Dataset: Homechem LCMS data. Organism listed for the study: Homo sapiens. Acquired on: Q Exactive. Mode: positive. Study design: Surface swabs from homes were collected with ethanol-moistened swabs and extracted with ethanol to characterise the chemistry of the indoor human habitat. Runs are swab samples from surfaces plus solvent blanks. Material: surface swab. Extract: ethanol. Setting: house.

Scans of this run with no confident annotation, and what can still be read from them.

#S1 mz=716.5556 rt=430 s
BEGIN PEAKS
83.0856(5%) [C6H11+]
85.1011(13%) [C6H13+]
87.0440(10%) [C4H7O2+]
89.0597(100%) [C4H9O2+]
97.1011(10%) [C7H13+]
107.0856(4%)
109.1010(3%)
111.1165(4%)
117.0910(9%) [C6H13O2+]
133.0857(45%) [C6H13O3+]
153.8729(3%)
177.1120(13%) [C8H17O4+]
197.2277(3%)
227.1267(5%) [C12H19O4+]
329.3036(3%)
489.7715(4%)
END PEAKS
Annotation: [M+NH4]+ of C36H74O12; a weak lead is CCCCCCCCCCCCCCOCCOCCOCCOCCOCCOCCOCCOCCOCCOCCOCCO or something close to it. Likely class: Organooxygen compounds. Confidence 0.68.
Chance of each structure for C36H74O12 [M+NH4]+: CCCCCCCCCCCCCCOCCOCCOCCOCCOCCOCCOCCOCCOCCOCCOCCO: 0.68; not listed: 0.32

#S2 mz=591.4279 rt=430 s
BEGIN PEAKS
81.0699(13%) [C6H9+]
95.0855(4%)
107.0489(3%)
107.0853(2%)
157.1011(4%)
411.3617(100%) [C29H47O+]
429.3707(4%)
END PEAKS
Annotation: [M+H]+ of C35H58O7; a weak lead is CCC(CCC(C)C1CCC2C3C(=O)C=C4CC(OC5OC(CO)C(O)C(O)C5O)CCC4(C)C3CCC12C)C(C)C or something close to it. Likely class: Steroids and steroid derivatives. Confidence 0.67.
Chance of each structure for C35H58O7 [M+H]+: CCC(CCC(C)C1CCC2C3C(=O)C=C4CC(OC5OC(CO)C(O)C(O)C5O)CCC4(C)C3CCC12C)C(C)C: 0.67; not listed: 0.33

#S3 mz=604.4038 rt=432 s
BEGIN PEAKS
79.0542(9%) [C6H7+]
81.0698(12%) [C6H9+]
83.0856(20%) [C6H11+]
93.0699(9%) [C7H9+]
97.1010(64%) [C7H13+]
107.0854(30%) [C8H11+]
109.1010(18%) [C8H13+]
111.0805(6%) [C7H11O+]
125.0959(100%)
127.1115(26%) [C8H15O+]
135.0800(22%)
143.1065(6%) [C8H15O2+]
153.0906(15%) [C9H13O2+]
171.1017(18%) [C9H15O3+]
171.1380(9%) [C10H19O2+]
173.1171(5%) [C9H17O3+]
189.1118(38%) [C9H17O4+]
217.1433(42%) [C11H21O4+]
227.1274(77%) [C12H19O4+]
245.1377(5%) [C12H21O5+]
313.2735(8%) [C19H37O3+]
371.2420(47%) [C20H35O6+]
397.2214(9%)
399.2734(69%) [C22H39O6+]
425.2577(5%)
443.2633(51%) [C23H39O8+]
569.3652(32%) [C31H53O9+ (loss of H2O + NH3)]
604.4037(15%) [precursor]
END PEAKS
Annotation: C31H58NO10+; most likely C31H54O10 as [M+NH4]+. No structure assigned. Confidence 0.81.

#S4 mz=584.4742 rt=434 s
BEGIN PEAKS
83.0855(4%) [C6H11+]
85.1012(19%) [C6H13+]
87.0440(4%) [C4H7O2+]
89.0596(100%) [C4H9O2+]
97.1010(5%) [C7H13+]
99.1166(2%)
107.0703(2%)
111.1168(3%)
117.0909(5%) [C6H13O2+]
133.0857(53%) [C6H13O3+]
177.1119(16%) [C8H17O4+]
221.1384(2%)
283.1751(2%)
285.2784(8%) [C18H37O2+]
329.3050(3%)
371.2277(5%) [C16H35O9+]
567.4461(15%) [C30H63O9+ (loss of NH3)]
584.4792(3%) [precursor]
END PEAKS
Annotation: [M+NH4]+ of C30H62O9; a weak lead is CCCCCCCCCCCCCCOCCOCCOCCOCCOCCOCCOCCOCCO or something close to it. Likely class: Organooxygen compounds. Confidence 0.65.
Chance of each structure for C30H62O9 [M+NH4]+: CCCCCCCCCCCCCCOCCOCCOCCOCCOCCOCCOCCOCCO: 0.65; not listed: 0.35

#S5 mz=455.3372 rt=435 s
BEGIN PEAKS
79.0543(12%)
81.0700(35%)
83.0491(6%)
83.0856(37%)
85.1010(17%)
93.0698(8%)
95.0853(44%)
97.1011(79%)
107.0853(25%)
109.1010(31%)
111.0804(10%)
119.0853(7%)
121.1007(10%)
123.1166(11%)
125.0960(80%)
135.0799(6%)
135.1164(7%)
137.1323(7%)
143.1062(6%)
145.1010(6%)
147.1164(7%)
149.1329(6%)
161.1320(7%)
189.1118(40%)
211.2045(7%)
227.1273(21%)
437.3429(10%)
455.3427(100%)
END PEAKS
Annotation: Tentative formulas, best first: C26H47O6+, score 0.72. Top candidate: [M+H]+ of C26H46O6. Under C26H47O6+: fragment formulas: 227.1273 C12H19O4+, 211.2045 C14H27O+, 189.1118 C9H17O4+, 161.1320 C12H17+, 149.1329 C11H17+, 147.1164 C11H15+, 145.1010 C11H13+, 143.1062 C8H15O2+, 137.1323 C10H17+, 135.1164 C10H15+, 123.1166 C9H15+, 119.0853 C9H11+, 111.0804 C7H11O+, 109.1010 C8H13+, 107.0853 C8H11+, 97.1011 C7H13+, 95.0853 C7H11+, 93.0698 C7H9+, 85.1010 C6H13+, 83.0856 C6H11+, 83.0491 C5H7O+, 81.0700 C6H9+, 79.0543 C6H7+. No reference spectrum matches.

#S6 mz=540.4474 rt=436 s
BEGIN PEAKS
83.0856(4%)
85.1012(19%) [C6H13+]
87.0440(4%) [C4H7O2+]
89.0597(100%)
93.0697(2%)
97.1012(5%) [C7H13+]
107.0701(2%)
111.1165(2%)
117.0908(4%) [C6H13O2+]
133.0857(43%)
177.1119(13%)
221.1372(3%)
285.2785(5%) [C18H37O2+]
327.2010(8%) [C14H31O8+]
329.3042(4%)
523.4194(16%) [C28H59O8+ (loss of NH3)]
END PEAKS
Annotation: [M+NH4]+ of C28H58O8; a weak lead is CCCCCCCCCCCCCCOCCOCCOCCOCCOCCOCCOCCO or something close to it. Likely class: Organooxygen compounds. Confidence 0.52.
Chance of each structure for C28H58O8 [M+NH4]+: CCCCCCCCCCCCCCOCCOCCOCCOCCOCCOCCOCCO: 0.52; not listed: 0.48

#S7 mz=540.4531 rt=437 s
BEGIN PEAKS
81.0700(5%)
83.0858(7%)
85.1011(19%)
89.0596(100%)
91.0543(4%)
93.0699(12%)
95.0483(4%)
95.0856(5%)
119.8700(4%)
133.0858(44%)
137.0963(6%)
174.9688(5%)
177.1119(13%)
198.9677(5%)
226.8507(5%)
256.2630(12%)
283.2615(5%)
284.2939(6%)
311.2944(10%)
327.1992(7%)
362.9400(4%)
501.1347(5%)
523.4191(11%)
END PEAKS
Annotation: Fragments with one fitting formula: 137.0963 C9H13O+, 133.0858 C6H13O3+, 95.0856 C7H11+, 93.0699 C7H9+, 89.0596 C4H9O2+, 85.1011 C6H13+, 83.0858 C6H11+. Often a marker: 133.0858 (polyethylene glycol unit), 89.0596 (polyethylene glycol unit); isomers are possible. No formula scored well. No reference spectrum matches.

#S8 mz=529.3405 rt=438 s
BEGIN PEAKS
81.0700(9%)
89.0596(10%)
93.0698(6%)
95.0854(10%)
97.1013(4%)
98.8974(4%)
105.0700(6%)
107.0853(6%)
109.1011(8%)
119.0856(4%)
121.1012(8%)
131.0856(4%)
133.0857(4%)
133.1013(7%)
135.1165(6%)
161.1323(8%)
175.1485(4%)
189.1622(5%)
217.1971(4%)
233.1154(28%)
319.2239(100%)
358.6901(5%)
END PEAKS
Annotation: Best ion formula, uncertain: C25H53O9S+. Another ion of the same compound would help confirm this.
